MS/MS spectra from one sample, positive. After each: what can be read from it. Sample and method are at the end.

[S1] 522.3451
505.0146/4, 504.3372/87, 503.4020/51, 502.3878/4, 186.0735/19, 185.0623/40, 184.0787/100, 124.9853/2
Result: Best ion formula, uncertain: C26H51NO7P+. What was isolated is the M+2 isotope of that ion. RT = 396 s

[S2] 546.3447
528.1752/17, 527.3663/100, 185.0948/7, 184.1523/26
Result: Best ion formula, uncertain: C28H51NO7P+. What was isolated is the M+2 isotope of that ion. RT = 399 s

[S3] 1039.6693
534.3567/1, 522.3461/4, 521.3438/27, 520.3409/80, 503.3340/6, 502.3306/17, 337.2747/3, 258.1107/4, 185.0771/6, 184.0736/100 "C5H15NO4P+", 125.0000/4, 105.1102/3, 104.1069/56 "C5H14NO+"
Result: Best ion formula, uncertain: C52H101N2O14P2+. Likely class: Glycerophospholipids. Confidence 0.84. RT = 404 s

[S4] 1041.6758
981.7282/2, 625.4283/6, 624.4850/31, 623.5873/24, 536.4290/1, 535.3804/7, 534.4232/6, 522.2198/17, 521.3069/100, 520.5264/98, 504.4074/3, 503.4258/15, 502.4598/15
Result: Best ion formula, uncertain: C52H101N2O14P2+. What was isolated is the M+2 isotope of that ion. RT = 407 s

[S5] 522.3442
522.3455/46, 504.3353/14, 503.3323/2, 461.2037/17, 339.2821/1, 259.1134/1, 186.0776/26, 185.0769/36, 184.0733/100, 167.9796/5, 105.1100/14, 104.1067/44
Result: Neutral losses: H2O to 504.3353. By mass alone: 104.1067 C5H14NO+. Commonly read as 104.1067 (choline), though other structures fit. RT = 412 s

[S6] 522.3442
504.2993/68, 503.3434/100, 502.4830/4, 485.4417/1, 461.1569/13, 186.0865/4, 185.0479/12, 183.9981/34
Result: Best ion formula, uncertain: C26H51NO7P+. What was isolated is the M+2 isotope of that ion. RT = 413 s

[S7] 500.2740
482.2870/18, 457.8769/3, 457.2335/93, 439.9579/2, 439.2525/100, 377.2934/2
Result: Ion formula C23H44NNaO7P+; adduct and structure open. A better scan would help confirm this. RT = 417 s

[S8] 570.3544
570.3536/3 "C30H53NO7P+ precursor", 552.3436/3, 511.2688/3, 510.2666/9, 386.2743/2, 364.2920/4, 363.2885/1, 227.2001/1, 184.0732/100 "C5H15NO4P+", 147.9851/1, 146.9816/12, 133.0858/3, 124.9997/2, 104.1067/11 "C5H14NO+"
Result: Likely the lipid LPC 22:5 (C30H52NO7P, [M+H]+). Confidence 0.89. RT = 420 s

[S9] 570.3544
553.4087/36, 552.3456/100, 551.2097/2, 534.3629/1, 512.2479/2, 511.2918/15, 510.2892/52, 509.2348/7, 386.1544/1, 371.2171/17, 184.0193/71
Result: Ion formula C30H53NO7P+; adduct and structure open. A better scan would help confirm this. Some main peaks are unassigned, so the spectrum may be mixed. RT = 421 s

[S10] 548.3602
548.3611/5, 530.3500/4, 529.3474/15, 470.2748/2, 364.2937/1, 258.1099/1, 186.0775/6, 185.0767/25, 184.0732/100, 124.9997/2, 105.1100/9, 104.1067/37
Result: A weak lead: LPC 20:3, C28H52NO7P, [M+H]+. What was isolated is the M+2 isotope of that ion. Confidence 0.57. RT = 430 s

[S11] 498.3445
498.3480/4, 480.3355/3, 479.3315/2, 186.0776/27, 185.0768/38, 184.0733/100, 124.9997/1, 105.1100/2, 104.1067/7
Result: Best ion formula, uncertain: C24H51NO7P+. What was isolated is the M+2 isotope of that ion. Confidence 0.72. RT = 431 s

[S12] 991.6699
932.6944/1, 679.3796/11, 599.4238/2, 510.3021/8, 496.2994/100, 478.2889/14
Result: Best ion formula, uncertain: C48H101N2O14P2+. A better scan would help confirm this. RT = 433 s

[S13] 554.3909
549.8734/9, 498.2286/16, 495.2867/16, 494.2727/37, 462.2776/17, 298.0107/10, 260.0285/11, 255.2315/49 "C16H31O2+", 240.0999/29 "C8H19NO5P+", 184.0731/17 "C5H15NO4P+", 181.0273/16, 163.0155/32 "C5H8O4P+", 133.0869/13, 104.1068/100 "C5H14NO+"
Result: Best ion formula, uncertain: C26H57N3O7P+. A better scan would help confirm this. Confidence 0.70. RT = 433 s

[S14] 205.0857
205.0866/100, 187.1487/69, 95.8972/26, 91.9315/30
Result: Best ion formula, uncertain: C12H13O3+. RT = 436 s

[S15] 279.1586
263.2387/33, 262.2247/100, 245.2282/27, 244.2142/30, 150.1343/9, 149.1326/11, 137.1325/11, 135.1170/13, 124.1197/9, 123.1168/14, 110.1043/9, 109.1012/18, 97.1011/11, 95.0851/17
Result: Ion C16H23O4+, likely [M+H]+ of C16H22O4; structure open. RT = 439 s

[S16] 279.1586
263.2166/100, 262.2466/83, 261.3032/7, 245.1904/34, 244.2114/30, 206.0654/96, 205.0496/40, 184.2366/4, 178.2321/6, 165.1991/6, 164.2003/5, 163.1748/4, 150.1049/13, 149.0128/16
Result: Ion formula C16H23O4+; adduct and structure open. A better scan would help confirm this. Some main peaks are unassigned, so the spectrum may be mixed. RT = 440 s

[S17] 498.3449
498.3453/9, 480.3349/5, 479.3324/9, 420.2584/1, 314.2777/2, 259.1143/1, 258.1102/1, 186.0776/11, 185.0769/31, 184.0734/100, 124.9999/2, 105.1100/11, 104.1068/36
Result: Ion formula C24H51NO7P+; adduct and structure open. Likely class: Glycerophospholipids. What was isolated is the M+2 isotope of that ion. Confidence 0.94. RT = 442 s

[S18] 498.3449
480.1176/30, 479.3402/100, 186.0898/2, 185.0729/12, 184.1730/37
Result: Ion formula C24H51NO7P+; adduct and structure open. What was isolated is the M+2 isotope of that ion. RT = 442 s

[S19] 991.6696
932.6542/1, 600.3990/6, 599.4676/27 "C30H69N2O5P2+", 511.3599/1, 510.3803/7 "C29H52NO6+", 497.1798/19, 496.3856/100 "C25H54NO8+", 479.3763/3, 478.3998/17 "C26H57NO4P+"
Result: Ion formula C48H101N2O14P2+; adduct and structure open. A better scan would help confirm this. Confidence 0.95. RT = 444 s

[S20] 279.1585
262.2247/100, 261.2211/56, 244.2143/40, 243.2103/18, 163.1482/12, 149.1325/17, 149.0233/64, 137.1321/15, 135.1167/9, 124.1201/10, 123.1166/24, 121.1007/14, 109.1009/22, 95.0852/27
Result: Ion C16H23O4+, likely [M+H]+ of C16H22O4; structure open. RT = 445 s

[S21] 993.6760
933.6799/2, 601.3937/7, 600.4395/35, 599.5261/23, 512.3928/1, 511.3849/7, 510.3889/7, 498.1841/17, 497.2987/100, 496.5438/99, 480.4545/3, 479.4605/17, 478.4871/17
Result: Best ion formula, uncertain: C48H101N2O14P2+. What was isolated is the M+2 isotope of that ion. Confidence 0.84. RT = 447 s

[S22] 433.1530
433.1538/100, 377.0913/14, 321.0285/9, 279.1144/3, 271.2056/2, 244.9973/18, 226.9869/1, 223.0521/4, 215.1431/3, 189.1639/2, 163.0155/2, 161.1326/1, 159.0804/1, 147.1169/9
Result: Neutral losses: C4H8 to 377.0913. By mass alone: 161.1326 C12H17+, 147.1169 C11H15+. Candidate ion formulas, none certain: C19H31O7P2+ (score 0.42, explains 96%); C24H27NaO4P+ (score 0.10, explains 100%). RT = 448 s

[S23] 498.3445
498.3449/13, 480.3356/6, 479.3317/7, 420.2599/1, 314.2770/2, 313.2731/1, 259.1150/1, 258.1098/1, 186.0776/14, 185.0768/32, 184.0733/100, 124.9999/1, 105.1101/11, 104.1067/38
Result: Best ion formula, uncertain: C24H51NO7P+. What was isolated is the M+2 isotope of that ion. Confidence 0.81. RT = 452 s

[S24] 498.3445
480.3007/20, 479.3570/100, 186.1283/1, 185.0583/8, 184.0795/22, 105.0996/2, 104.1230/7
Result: Best ion formula, uncertain: C24H51NO7P+. What was isolated is the M+2 isotope of that ion. RT = 452 s

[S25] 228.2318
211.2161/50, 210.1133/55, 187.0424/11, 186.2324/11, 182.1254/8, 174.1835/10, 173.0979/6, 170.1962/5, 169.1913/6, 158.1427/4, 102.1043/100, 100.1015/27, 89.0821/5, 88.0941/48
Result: Best ion formula, uncertain: C14H30NO+. RT = 455 s

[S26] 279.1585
262.2243/43, 261.2215/20, 244.2136/20, 243.2108/8, 163.1477/6 "C12H19+", 151.1476/3, 149.1336/5, 149.0232/100 "C8H5O3+", 137.1323/6 "C10H17+", 135.1171/5 "C10H15+", 123.1166/6 "C9H15+", 121.1011/5 "C9H13+", 109.1010/8 "C8H13+", 95.0851/7 "C7H11+"
Result: Tentatively Dibutyl phthalate, CCCCOC(=O)c1ccccc1C(=O)OCCCC or a related isomer (C16H22O4, [M+H]+). A better scan would help confirm this. Confidence 0.52. RT = 458 s.
Candidates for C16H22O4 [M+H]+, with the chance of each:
- Dibutyl phthalate, CCCCOC(=O)c1ccccc1C(=O)OCCCC: 52%
- something else: 48%

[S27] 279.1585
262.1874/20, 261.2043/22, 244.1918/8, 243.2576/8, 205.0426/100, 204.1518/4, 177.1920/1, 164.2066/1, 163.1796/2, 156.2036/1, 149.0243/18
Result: Ion formula C16H23O4+; adduct and structure open. A better scan would help confirm this. Some main peaks are unassigned, so the spectrum may be mixed. RT = 458 s

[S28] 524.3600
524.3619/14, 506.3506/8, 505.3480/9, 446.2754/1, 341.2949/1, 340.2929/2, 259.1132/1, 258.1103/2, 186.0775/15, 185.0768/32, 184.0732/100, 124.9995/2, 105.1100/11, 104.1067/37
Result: Best ion formula, uncertain: C26H53NO7P+. Likely class: Glycerophospholipids. What was isolated is the M+2 isotope of that ion. Confidence 0.90. RT = 458 s

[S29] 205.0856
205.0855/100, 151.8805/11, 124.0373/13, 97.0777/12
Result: Best ion formula, uncertain: C12H13O3+. RT = 459 s

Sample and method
Organism or sample type: Homo sapiens
Method: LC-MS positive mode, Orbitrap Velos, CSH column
Extract: modified Folch chloroform/methanol
Material: plasma
Dataset: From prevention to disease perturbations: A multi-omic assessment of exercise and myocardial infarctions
